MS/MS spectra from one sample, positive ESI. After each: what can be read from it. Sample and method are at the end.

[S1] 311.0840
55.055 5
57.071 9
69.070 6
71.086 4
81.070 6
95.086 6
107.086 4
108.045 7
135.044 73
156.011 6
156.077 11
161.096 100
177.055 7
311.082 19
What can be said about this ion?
Ranked ion formulas (unconfirmed): C18H16O3P+, score 0.59; C19H16ClO2+, score 0.26. Under C18H16O3P+: main product ions: 107.086 C8H11+, 81.070 C6H9+, 69.070 C5H9+, 57.071 C4H9+, 55.055 C4H7+. RT = 507 s

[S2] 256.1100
55.055 53 C4H7+
57.071 97 C4H9+
67.055 72 C5H7+
69.070 72 C5H9+
79.054 49 C6H7+
81.070 63 C6H9+
83.086 96 C6H11+
95.086 100 C7H11+
106.957 41
109.101 49 C8H13+
240.234 48
244.214 50
Identity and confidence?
Best ion formula, uncertain: C13H19ClNO2+. This spectrum alone may not be enough to confirm it. RT = 507 s

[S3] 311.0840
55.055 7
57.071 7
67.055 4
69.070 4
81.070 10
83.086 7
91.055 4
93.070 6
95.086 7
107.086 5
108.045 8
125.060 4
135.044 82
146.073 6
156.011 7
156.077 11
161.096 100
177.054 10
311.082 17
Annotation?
Ranked ion formulas (unconfirmed): C18H16O3P+, score 0.65; C19H16ClO2+, score 0.32. Under C18H16O3P+: assigned ions: 107.086 C8H11+, 93.070 C7H9+, 91.055 C7H7+, 81.070 C6H9+, 69.070 C5H9+, 67.055 C5H7+, 57.071 C4H9+, 55.055 C4H7+. RT = 507 s

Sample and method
Instrument: Q Exactive Plus
Preparation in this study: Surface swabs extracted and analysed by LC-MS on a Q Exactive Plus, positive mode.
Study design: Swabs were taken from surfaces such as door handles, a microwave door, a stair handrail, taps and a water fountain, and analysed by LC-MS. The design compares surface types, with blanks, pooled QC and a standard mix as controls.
Run details: run type: pooled QC; method: positive mode, Q Exactive Plus
Study: 06242021-swab-project- -run-by
